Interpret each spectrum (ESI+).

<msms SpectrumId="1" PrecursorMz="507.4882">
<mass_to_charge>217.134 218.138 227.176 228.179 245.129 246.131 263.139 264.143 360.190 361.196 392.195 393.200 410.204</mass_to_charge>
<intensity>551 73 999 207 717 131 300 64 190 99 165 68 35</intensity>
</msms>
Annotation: Formula candidates: C32H63N2O2+, score 0.44. RT = 5.8 min

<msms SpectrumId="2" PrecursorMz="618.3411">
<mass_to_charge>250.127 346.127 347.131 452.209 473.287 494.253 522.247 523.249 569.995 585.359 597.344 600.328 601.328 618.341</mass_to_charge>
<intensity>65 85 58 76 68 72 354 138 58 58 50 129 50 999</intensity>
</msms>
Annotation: Formula candidates: C37H48NO7+, score 0.82; C35H49NNaO7+, score 0.15. Assuming C37H48NO7+: peaks explained: 600.328 C37H46NO6+, 522.247 C30H36NO7+, 494.253 C29H36NO6+, 452.209 C26H30NO6+, 346.127 C18H20NO6+, 250.127 C10H20NO6+. RT = 11.4 min

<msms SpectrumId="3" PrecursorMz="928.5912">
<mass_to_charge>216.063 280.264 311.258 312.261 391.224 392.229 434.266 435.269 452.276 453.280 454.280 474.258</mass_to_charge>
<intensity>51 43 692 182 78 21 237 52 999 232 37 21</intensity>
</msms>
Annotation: Best ion formula, uncertain: C49H87NO13P+. RT = 11.8 min.
Fragment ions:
- 216.063 C5H15NO6P+
- 280.264 C18H34NO+
- 311.258 C19H35O3+

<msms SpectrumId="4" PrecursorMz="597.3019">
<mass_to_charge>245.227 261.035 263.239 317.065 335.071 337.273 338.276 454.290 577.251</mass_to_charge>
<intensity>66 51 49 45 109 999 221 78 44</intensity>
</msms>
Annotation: A weak lead: LPI 18:2, C27H49O12P, [M+H]+. RT = 12.7 min.
Fragment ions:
- 245.227 C18H29+
- 263.239 C18H31O+
- 335.071 C9H20O11P+
- 337.273 C21H37O3+

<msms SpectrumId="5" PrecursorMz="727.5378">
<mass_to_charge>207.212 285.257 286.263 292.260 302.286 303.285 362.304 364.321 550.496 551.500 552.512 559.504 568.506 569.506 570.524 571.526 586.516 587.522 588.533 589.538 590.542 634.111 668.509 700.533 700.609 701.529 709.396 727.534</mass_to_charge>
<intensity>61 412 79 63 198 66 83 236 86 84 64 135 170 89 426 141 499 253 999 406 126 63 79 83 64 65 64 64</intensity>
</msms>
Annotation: Ion C40H76N2O7P+, likely [M+H]+ of C40H75N2O7P; structure open. RT = 15.4 min.
Fragment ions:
- 207.212 C15H27+
- 285.257 C21H33+
- 302.286 C21H36N+
- 362.304 C23H40NO2+
- 364.321 C23H42NO2+
- 551.500 C35H67O4+ loss of C5H9N2O3P
- 552.512 C38H66NO+ loss of C2H10NO6P
- 570.524 C38H68NO2+ loss of C2H8NO5P
- 588.533 C38H70NO3+ loss of C2H6NO4P
- 700.533 C39H75NO7P+ loss of HCN
- 727.534 C40H76N2O7P+ precursor

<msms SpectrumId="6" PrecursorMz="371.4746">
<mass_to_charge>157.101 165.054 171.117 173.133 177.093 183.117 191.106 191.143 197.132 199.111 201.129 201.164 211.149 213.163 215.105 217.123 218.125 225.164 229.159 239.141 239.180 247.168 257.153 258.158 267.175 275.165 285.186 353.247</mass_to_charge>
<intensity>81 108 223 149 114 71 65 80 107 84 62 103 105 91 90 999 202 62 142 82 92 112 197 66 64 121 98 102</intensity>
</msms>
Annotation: Low-mass fragments fit 171.117 C13H15+, 157.101 C12H13+. RT = 15.5 min

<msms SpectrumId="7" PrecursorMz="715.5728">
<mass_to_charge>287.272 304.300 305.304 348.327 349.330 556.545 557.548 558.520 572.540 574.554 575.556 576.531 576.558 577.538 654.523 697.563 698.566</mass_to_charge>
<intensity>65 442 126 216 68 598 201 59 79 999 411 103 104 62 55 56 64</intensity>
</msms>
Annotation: A weak lead: PE-Cer 38:2;O2, C40H79N2O6P, [M+H]+. RT = 19.3 min.
Fragment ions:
- 287.272 C21H35+
- 304.300 C21H38N+
- 348.327 C23H42NO+
- 556.545 C38H70NO+ loss of C2H10NO5P
- 572.540 C38H70NO2+ loss of C2H10NO4P
- 574.554 C38H72NO2+ loss of C2H8NO4P
- 576.531 C37H70NO3+ loss of C3H10NO3P
- 654.523 C38H73NO5P+ loss of C2H7NO
- 697.563 C40H78N2O5P+ loss of H2O

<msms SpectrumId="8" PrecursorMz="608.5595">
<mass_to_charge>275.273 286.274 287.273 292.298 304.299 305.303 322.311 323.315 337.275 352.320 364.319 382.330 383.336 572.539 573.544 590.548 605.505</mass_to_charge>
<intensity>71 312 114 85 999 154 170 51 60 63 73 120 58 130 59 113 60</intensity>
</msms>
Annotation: Probably Cer 38:2;O3, C38H73NO4, as [M+H]+. RT = 19.9 min.
Fragment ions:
- 275.273 C20H35+
- 286.274 C17H36NO2+
- 287.273 C21H35+
- 292.298 C20H38N+
- 304.299 C21H38N+
- 322.311 C21H40NO+
- 337.275 C21H37O3+
- 352.320 C22H42NO2+
- 364.319 C23H42NO2+
- 382.330 C23H44NO3+
- 572.539 C38H70NO2+ loss of 2 H2O
- 590.548 C38H72NO3+ loss of H2O

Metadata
Organism: Sorangium cellulosum
Instrument: maXis 4G
Preparation in this study: Culture extracts (pools of three biological replicates) and medium blank extracts; LC-MS on maXis 4G qTOF, auto-MS2 versus SPL-MS2 acquisition.
Extract: culture extract
Method: SPL-MS2
Strain: So ceGT47
Medium: M medium
Project: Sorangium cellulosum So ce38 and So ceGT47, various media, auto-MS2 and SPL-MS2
